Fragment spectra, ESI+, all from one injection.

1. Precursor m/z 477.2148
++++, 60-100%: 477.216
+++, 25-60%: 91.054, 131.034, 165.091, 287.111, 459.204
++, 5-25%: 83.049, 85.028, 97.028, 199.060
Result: Low-mass fragments fit 97.028 C5H5O2+, 91.054 C7H7+, 85.028 C4H5O2+, 83.049 C5H7O+. Elutes at 57 s.

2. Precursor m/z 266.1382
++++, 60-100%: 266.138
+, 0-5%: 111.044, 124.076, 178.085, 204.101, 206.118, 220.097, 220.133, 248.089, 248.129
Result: Low-mass fragments fit 124.076 C7H10NO+, 111.044 C6H7O2+. Elutes at 57 s.

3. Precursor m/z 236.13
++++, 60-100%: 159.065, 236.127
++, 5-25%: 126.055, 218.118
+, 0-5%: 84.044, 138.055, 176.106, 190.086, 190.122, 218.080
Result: Unassigned. Elutes at 58 s.

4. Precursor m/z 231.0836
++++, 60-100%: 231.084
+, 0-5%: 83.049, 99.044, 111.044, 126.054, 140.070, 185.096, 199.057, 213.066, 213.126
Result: Low-mass fragments fit 140.070 C7H10NO2+. Elutes at 59 s.

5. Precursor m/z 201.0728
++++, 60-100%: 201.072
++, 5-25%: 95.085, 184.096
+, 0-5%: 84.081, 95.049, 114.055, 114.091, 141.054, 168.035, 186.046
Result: Not annotated. Elutes at 59 s.

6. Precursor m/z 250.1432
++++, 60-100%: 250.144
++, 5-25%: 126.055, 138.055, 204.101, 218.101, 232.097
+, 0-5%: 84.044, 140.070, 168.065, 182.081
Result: Low-mass fragments fit 168.065 C8H10NO3+, 140.070 C7H10NO2+, 138.055 C7H8NO2+, 126.055 C6H8NO2+, 84.044 C4H6NO+. Elutes at 60 s.

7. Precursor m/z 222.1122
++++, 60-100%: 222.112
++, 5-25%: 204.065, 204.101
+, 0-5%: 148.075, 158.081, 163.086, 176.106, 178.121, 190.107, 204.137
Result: Unknown. Elutes at 60 s.

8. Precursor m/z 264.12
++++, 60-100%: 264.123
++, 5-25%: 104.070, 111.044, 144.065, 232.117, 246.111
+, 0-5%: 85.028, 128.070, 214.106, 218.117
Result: Low-mass fragments fit 144.065 C6H10NO3+, 128.070 C6H10NO2+, 111.044 C6H7O2+, 104.070 C4H10NO2+, 85.028 C4H5O2+. Elutes at 61 s.

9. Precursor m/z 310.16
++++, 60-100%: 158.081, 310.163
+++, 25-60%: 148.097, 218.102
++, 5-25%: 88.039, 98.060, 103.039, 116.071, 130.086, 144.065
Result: Low-mass fragments fit 158.081 C7H12NO3+, 148.097 C6H14NO3+, 144.065 C6H10NO3+, 130.086 C6H12NO2+, 116.071 C5H10NO2+, 103.039 C4H7O3+, 98.060 C5H8NO+, 88.039 C3H6NO2+. Elutes at 61 s.

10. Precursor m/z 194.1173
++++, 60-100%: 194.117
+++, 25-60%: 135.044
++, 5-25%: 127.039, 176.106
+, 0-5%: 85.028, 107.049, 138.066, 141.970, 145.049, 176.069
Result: Low-mass fragments fit 138.066 C6H8N3O+, 107.049 C7H7O+, 85.028 C4H5O2+. Elutes at 61 s.

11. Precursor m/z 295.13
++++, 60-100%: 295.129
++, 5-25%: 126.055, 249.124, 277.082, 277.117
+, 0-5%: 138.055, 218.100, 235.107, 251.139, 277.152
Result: Low-mass fragments fit 138.055 C7H8NO2+, 126.055 C6H8NO2+. Elutes at 63 s.

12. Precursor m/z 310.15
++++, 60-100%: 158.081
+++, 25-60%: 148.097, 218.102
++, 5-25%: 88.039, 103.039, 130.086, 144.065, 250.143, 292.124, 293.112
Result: Low-mass fragments fit 158.081 C7H12NO3+, 148.097 C6H14NO3+, 144.065 C6H10NO3+, 130.086 C6H12NO2+, 103.039 C4H7O3+, 88.039 C3H6NO2+. Elutes at 63 s.

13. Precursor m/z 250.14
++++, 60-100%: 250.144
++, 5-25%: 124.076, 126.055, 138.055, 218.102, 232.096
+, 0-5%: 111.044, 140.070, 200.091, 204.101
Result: Low-mass fragments fit 140.070 C7H10NO2+, 126.055 C6H8NO2+, 124.076 C7H10NO+, 111.044 C6H7O2+. Elutes at 65 s.

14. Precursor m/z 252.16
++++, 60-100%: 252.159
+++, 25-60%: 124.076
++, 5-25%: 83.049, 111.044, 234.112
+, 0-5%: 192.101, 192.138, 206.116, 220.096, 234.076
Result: Low-mass fragments fit 124.076 C7H10NO+, 111.044 C6H7O2+, 83.049 C5H7O+. Elutes at 67 s.

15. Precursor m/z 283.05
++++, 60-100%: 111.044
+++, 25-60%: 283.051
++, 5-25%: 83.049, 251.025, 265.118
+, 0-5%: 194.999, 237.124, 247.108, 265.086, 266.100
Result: Low-mass fragments fit 111.044 C6H7O2+, 83.049 C5H7O+. Elutes at 67 s.
